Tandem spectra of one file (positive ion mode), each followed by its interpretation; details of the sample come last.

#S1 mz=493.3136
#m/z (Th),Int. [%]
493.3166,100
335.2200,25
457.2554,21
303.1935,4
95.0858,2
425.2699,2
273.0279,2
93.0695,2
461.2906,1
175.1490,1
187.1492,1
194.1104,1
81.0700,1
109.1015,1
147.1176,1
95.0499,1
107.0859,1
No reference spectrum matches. No formula scored well. Small ions: 95.0858 C7H11+, 93.0695 C7H9+. RT 10.9 min.

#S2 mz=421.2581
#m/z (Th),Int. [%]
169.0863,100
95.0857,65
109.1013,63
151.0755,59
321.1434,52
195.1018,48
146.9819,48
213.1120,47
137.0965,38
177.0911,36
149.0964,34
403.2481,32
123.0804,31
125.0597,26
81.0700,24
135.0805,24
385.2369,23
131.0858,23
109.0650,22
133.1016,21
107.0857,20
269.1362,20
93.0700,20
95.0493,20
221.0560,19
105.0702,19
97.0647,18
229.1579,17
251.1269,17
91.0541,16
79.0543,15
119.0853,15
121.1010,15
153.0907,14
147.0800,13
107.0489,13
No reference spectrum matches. No formula scored well. Small ions: 169.0863 C9H13O3+, 151.0755 C9H11O2+, 149.0964 C10H13O+, 137.0965 C9H13O+, 135.0805 C9H11O+, 131.0858 C10H11+, 125.0597 C7H9O2+, 123.0804 C8H11O+, 121.1010 C9H13+, 119.0853 C9H11+, 109.1013 C8H13+, 109.0650 C7H9O+, 107.0857 C8H11+, 107.0489 C7H7O+, 105.0702 C8H9+, 97.0647 C6H9O+, 95.0857 C7H11+, 95.0493 C6H7O+, 93.0700 C7H9+, 91.0541 C7H7+, 81.0700 C6H9+, 79.0543 C6H7+. Possible markers: 91.0541 (benzyl or tropylium). RT 10.5 min.

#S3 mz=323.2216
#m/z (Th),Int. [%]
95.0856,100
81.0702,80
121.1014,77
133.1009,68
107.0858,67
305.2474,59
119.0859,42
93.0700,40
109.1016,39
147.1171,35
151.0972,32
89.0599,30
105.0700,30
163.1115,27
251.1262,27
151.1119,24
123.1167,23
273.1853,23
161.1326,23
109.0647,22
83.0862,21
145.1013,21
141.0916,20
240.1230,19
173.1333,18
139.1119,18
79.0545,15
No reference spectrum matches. No formula scored well. Small ions: 163.1115 C11H15O+, 161.1326 C12H17+, 151.1119 C10H15O+, 147.1171 C11H15+, 141.0916 C8H13O2+, 139.1119 C9H15O+, 123.1167 C9H15+, 121.1014 C9H13+, 119.0859 C9H11+, 109.1016 C8H13+, 109.0647 C7H9O+, 107.0858 C8H11+, 105.0700 C8H9+, 95.0856 C7H11+, 93.0700 C7H9+, 89.0599 C4H9O2+, 81.0702 C6H9+, 79.0545 C6H7+. Possible markers: 89.0599 (polyethylene glycol unit). RT 10.6 min.

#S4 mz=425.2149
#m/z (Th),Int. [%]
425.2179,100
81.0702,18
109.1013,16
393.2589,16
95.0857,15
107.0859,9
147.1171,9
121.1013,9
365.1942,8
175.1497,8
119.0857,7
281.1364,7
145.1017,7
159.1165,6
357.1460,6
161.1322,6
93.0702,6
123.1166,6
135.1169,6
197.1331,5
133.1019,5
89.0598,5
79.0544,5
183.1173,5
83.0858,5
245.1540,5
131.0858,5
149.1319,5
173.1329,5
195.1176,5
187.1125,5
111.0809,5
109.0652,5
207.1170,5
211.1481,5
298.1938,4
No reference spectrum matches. No formula scored well. Small ions: 173.1329 C13H17+, 161.1322 C12H17+, 147.1171 C11H15+, 135.1169 C10H15+, 131.0858 C10H11+, 123.1166 C9H15+, 121.1013 C9H13+, 119.0857 C9H11+, 111.0809 C7H11O+, 109.1013 C8H13+, 109.0652 C7H9O+, 107.0859 C8H11+, 95.0857 C7H11+, 93.0702 C7H9+, 89.0598 C4H9O2+, 83.0858 C6H11+, 81.0702 C6H9+, 79.0544 C6H7+. Possible markers: 89.0598 (polyethylene glycol unit). RT 10.8 min.

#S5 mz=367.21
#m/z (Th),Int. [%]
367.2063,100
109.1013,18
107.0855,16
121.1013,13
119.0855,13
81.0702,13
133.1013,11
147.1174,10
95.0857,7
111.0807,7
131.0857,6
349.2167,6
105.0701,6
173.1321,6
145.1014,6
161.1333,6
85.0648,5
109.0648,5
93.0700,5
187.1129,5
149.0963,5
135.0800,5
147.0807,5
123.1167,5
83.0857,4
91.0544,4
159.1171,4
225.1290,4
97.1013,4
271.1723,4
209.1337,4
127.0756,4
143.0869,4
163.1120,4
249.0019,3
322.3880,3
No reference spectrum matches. No formula scored well. Small ions: 173.1321 C13H17+, 163.1120 C11H15O+, 149.0963 C10H13O+, 147.1174 C11H15+, 131.0857 C10H11+, 127.0756 C7H11O2+, 123.1167 C9H15+, 121.1013 C9H13+, 119.0855 C9H11+, 111.0807 C7H11O+, 109.1013 C8H13+, 109.0648 C7H9O+, 107.0855 C8H11+, 105.0701 C8H9+, 97.1013 C7H13+, 95.0857 C7H11+, 93.0700 C7H9+, 91.0544 C7H7+, 85.0648 C5H9O+, 83.0857 C6H11+, 81.0702 C6H9+. Possible markers: 91.0544 (benzyl or tropylium). RT 10.4 min.

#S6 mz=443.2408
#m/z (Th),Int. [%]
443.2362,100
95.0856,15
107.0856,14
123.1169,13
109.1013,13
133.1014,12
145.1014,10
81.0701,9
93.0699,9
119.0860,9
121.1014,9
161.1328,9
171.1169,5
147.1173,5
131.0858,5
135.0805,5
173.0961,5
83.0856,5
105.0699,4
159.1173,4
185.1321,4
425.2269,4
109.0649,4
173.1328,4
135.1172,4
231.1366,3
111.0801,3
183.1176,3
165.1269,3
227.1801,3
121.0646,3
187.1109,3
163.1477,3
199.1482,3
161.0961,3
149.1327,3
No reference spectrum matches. No formula scored well. Small ions: 173.1328 C13H17+, 171.1169 C13H15+, 161.1328 C12H17+, 149.1327 C11H17+, 147.1173 C11H15+, 135.1172 C10H15+, 135.0805 C9H11O+, 131.0858 C10H11+, 123.1169 C9H15+, 121.1014 C9H13+, 121.0646 C8H9O+, 119.0860 C9H11+, 111.0801 C7H11O+, 109.1013 C8H13+, 109.0649 C7H9O+, 107.0856 C8H11+, 105.0699 C8H9+, 95.0856 C7H11+, 93.0699 C7H9+, 83.0856 C6H11+, 81.0701 C6H9+. RT 10.5 min.

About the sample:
Source given for the study: environmental samples
Acquired on: Q Exactive
Method: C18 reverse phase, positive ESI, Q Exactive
Latitude and longitude as deposited: 34.85 N, 121.48 W
Material: seawater dissolved organic matter
Extract: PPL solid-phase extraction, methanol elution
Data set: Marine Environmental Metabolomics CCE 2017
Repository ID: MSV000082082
